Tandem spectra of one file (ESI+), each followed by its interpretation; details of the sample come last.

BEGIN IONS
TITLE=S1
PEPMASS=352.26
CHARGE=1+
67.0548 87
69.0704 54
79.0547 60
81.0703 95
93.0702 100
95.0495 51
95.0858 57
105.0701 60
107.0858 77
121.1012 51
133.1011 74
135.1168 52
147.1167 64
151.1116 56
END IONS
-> Fragments with one fitting formula: 151.1116 C10H15O+, 107.0858 C8H11+, 105.0701 C8H9+, 95.0858 C7H11+, 95.0495 C6H7O+, 93.0702 C7H9+, 81.0703 C6H9+, 79.0547 C6H7+, 69.0704 C5H9+, 67.0548 C5H7+. No confident formula. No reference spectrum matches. It comes off at 294 s.

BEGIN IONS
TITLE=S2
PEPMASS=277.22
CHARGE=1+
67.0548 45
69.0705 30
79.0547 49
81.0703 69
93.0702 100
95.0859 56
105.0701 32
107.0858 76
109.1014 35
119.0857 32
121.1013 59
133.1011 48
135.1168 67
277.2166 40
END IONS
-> Fragments with one fitting formula: 69.0705 C5H9+, 67.0548 C5H7+. No confident formula. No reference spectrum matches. It comes off at 285 s.

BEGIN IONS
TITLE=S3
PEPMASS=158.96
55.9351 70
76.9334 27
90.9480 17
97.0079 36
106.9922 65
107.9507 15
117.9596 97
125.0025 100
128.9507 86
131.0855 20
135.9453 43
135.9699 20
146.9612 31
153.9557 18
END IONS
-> Probably not a sample metabolite as such: calcium adduct ion, CaC4H2NO2Na+. It comes off at 283 s.

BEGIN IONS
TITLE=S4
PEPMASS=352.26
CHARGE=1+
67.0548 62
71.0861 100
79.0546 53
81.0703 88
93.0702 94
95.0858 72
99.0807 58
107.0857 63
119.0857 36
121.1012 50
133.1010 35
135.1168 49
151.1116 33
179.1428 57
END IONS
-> Fragments with one fitting formula: 151.1116 C10H15O+, 119.0857 C9H11+, 107.0857 C8H11+, 99.0807 C6H11O+, 95.0858 C7H11+, 93.0702 C7H9+, 81.0703 C6H9+, 79.0546 C6H7+, 71.0861 C5H11+, 67.0548 C5H7+. No confident formula. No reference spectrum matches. It comes off at 285 s.

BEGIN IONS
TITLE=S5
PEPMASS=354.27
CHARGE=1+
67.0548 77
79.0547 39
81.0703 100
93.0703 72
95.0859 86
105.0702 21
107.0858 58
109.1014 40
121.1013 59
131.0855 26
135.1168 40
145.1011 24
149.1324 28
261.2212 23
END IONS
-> Fragments with one fitting formula: 149.1324 C11H17+, 131.0855 C10H11+, 109.1014 C8H13+, 107.0858 C8H11+, 105.0702 C8H9+, 95.0859 C7H11+, 93.0703 C7H9+, 81.0703 C6H9+, 79.0547 C6H7+, 67.0548 C5H7+. No confident formula. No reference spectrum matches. It comes off at 283 s.

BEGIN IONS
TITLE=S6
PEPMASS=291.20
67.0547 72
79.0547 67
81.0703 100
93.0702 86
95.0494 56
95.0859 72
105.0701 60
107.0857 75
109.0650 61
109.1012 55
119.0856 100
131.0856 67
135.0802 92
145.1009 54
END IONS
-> Fragments with one fitting formula: 81.0703 C6H9+, 79.0547 C6H7+, 67.0547 C5H7+. No confident formula. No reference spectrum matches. It comes off at 286 s.

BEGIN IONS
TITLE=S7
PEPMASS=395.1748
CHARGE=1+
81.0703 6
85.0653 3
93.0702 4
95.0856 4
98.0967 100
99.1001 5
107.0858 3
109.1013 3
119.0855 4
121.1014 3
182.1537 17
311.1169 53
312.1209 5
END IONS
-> Fragments with one fitting formula: 98.0967 C6H12N+, 81.0703 C6H9+. No confident formula. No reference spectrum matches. It comes off at 294 s.

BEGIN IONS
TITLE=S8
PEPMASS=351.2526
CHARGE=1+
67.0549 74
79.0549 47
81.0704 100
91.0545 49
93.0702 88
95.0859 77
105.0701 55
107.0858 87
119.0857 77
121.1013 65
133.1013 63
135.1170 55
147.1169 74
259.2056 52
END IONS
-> Fragments with one fitting formula: 119.0857 C9H11+, 107.0858 C8H11+, 105.0701 C8H9+, 95.0859 C7H11+, 93.0702 C7H9+, 91.0545 C7H7+, 81.0704 C6H9+, 79.0549 C6H7+. Commonly read as 91.0545 (benzyl or tropylium), though other structures fit. No confident formula. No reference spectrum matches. It comes off at 283 s.

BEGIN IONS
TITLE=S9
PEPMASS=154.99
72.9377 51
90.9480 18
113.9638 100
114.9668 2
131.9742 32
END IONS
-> Likely inorganic or metal-containing ion. It comes off at 290 s.

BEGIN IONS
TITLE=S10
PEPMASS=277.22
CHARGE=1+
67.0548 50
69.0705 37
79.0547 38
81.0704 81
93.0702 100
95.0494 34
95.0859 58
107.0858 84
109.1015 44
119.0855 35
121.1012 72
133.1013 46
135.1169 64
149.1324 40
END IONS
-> Fragments with one fitting formula: 69.0705 C5H9+, 67.0548 C5H7+. No confident formula. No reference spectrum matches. It comes off at 292 s.

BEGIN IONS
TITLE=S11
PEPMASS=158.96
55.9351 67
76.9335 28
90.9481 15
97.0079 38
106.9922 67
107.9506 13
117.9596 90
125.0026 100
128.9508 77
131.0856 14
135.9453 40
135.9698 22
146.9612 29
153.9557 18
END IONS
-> Probably not a sample metabolite as such: calcium adduct ion, CaC4H2NO2Na+. It comes off at 292 s.

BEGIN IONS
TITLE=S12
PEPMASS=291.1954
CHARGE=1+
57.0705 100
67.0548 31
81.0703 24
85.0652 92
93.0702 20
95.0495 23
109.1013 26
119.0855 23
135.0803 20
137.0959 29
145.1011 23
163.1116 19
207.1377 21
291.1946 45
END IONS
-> Fragments with one fitting formula: 163.1116 C11H15O+, 137.0959 C9H13O+, 135.0803 C9H11O+, 119.0855 C9H11+, 109.1013 C8H13+, 95.0495 C6H7O+, 93.0702 C7H9+, 85.0652 C5H9O+, 81.0703 C6H9+, 67.0548 C5H7+. No confident formula. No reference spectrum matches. It comes off at 289 s.

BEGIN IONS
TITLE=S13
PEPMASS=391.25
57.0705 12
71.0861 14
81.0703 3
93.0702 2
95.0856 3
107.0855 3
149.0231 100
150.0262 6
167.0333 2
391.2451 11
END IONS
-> Fragments with one fitting formula: 149.0231 C8H5O3+, 71.0861 C5H11+. Commonly read as 149.0231 (phthalate), though other structures fit. No confident formula. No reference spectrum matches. It comes off at 295 s.

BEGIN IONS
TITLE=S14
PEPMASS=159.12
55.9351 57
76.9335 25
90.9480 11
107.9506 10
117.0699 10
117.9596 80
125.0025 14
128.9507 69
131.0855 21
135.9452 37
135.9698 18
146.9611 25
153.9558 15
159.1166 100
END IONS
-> No confident formula. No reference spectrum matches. It comes off at 288 s.

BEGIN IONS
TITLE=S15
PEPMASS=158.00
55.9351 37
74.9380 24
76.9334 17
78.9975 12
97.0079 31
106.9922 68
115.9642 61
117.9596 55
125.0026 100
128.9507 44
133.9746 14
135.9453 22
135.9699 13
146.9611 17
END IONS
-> Likely inorganic or metal-containing ion. This scan alone may not settle the call. It comes off at 288 s.

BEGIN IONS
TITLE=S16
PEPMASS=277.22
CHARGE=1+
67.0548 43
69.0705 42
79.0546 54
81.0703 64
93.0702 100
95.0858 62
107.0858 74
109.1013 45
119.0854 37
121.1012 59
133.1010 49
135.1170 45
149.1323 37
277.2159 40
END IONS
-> Fragments with one fitting formula: 69.0705 C5H9+, 67.0548 C5H7+. No confident formula. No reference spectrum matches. It comes off at 289 s.

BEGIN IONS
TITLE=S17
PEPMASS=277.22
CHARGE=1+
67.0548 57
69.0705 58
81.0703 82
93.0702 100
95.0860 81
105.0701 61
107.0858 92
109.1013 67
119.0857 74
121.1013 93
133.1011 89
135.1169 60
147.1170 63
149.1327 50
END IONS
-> Fragments with one fitting formula: 69.0705 C5H9+, 67.0548 C5H7+. No confident formula. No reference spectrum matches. It comes off at 282 s.

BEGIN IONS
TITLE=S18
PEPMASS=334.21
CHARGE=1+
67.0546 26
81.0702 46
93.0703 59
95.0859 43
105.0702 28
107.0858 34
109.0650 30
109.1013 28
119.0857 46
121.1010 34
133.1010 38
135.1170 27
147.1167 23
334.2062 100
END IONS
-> Fragments with one fitting formula: 119.0857 C9H11+, 109.1013 C8H13+, 109.0650 C7H9O+, 107.0858 C8H11+, 105.0702 C8H9+, 95.0859 C7H11+, 93.0703 C7H9+, 81.0702 C6H9+, 67.0546 C5H7+. No confident formula. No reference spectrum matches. It comes off at 282 s.

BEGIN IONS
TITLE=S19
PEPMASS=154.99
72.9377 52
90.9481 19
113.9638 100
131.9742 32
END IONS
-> Likely inorganic or metal-containing ion. It comes off at 286 s.

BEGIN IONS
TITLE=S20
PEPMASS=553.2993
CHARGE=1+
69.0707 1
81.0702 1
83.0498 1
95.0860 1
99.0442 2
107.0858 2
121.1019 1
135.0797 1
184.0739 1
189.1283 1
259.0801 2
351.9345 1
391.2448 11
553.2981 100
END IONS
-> Fragments with one fitting formula: 107.0858 C8H11+, 99.0442 C5H7O2+, 95.0860 C7H11+, 83.0498 C5H7O+, 81.0702 C6H9+. No confident formula. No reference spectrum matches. It comes off at 288 s.

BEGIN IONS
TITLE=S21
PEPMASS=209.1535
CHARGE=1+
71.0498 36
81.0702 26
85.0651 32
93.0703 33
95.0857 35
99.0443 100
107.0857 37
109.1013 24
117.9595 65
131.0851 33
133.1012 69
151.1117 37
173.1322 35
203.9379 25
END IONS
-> Fragments with one fitting formula: 151.1117 C10H15O+, 109.1013 C8H13+, 107.0857 C8H11+, 99.0443 C5H7O2+, 95.0857 C7H11+, 93.0703 C7H9+, 85.0651 C5H9O+, 81.0702 C6H9+, 71.0498 C4H7O+. No confident formula. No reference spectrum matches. It comes off at 288 s.

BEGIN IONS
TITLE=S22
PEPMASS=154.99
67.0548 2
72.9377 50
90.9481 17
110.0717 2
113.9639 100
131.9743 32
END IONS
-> Likely inorganic or metal-containing ion. It comes off at 282 s.

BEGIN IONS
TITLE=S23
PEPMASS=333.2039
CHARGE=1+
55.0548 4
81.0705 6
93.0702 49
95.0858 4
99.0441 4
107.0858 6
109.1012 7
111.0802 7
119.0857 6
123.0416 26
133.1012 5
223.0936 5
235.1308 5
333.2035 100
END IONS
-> Fragments with one fitting formula: 119.0857 C9H11+, 111.0802 C7H11O+, 109.1012 C8H13+, 107.0858 C8H11+, 99.0441 C5H7O2+, 95.0858 C7H11+, 93.0702 C7H9+, 81.0705 C6H9+, 55.0548 C4H7+. No confident formula. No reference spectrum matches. It comes off at 283 s.

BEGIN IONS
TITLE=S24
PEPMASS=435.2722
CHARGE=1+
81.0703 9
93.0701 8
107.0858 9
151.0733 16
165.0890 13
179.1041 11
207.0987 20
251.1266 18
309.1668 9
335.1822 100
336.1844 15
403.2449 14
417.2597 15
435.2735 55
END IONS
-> Fragments with one fitting formula: 107.0858 C8H11+, 93.0701 C7H9+, 81.0703 C6H9+. No confident formula. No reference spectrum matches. It comes off at 284 s.

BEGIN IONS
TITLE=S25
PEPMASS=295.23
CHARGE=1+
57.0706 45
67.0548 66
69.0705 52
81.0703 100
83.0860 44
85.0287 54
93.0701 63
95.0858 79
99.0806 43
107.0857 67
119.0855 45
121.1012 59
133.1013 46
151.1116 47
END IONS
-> Fragments with one fitting formula: 95.0858 C7H11+, 93.0701 C7H9+, 85.0287 C4H5O2+, 83.0860 C6H11+, 81.0703 C6H9+, 69.0705 C5H9+, 67.0548 C5H7+. No confident formula. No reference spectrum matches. It comes off at 286 s.

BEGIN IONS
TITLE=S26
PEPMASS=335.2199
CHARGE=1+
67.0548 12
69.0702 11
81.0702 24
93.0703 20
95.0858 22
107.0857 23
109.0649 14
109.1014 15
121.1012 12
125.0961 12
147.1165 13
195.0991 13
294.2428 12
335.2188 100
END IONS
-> Fragments with one fitting formula: 125.0961 C8H13O+, 109.1014 C8H13+, 109.0649 C7H9O+, 107.0857 C8H11+, 95.0858 C7H11+, 93.0703 C7H9+, 81.0702 C6H9+, 69.0702 C5H9+, 67.0548 C5H7+. No confident formula. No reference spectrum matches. It comes off at 294 s.

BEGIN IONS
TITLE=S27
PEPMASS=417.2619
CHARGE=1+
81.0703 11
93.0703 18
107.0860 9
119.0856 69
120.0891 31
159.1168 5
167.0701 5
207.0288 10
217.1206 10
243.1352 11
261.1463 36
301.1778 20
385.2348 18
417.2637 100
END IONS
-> Fragments with one fitting formula: 119.0856 C9H11+, 107.0860 C8H11+, 93.0703 C7H9+, 81.0703 C6H9+. No confident formula. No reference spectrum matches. It comes off at 289 s.

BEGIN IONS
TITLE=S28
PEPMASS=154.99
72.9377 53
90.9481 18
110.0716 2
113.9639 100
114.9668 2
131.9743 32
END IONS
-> Likely inorganic or metal-containing ion. It comes off at 293 s.

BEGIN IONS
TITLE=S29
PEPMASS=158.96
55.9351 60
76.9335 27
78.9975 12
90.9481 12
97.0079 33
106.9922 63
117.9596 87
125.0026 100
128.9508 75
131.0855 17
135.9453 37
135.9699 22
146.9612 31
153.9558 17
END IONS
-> Probably not a sample metabolite as such: calcium adduct ion, CaC4H2NO2Na+. It comes off at 287 s.

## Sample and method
Organism or sample type: Euphorbiaceae
Instrument: Q-Exactive Plus
Preparation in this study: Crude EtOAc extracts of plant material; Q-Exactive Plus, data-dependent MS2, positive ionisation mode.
Extract: ethyl acetate
Material: plant crude extract
Setting: New Caledonia
Method: Q-Exactive Plus, ddMS2, positive mode
Dataset: New Caledonian Euphorbiaceae part1
Keywords: euphorbiaceae, new-caledonia
Repository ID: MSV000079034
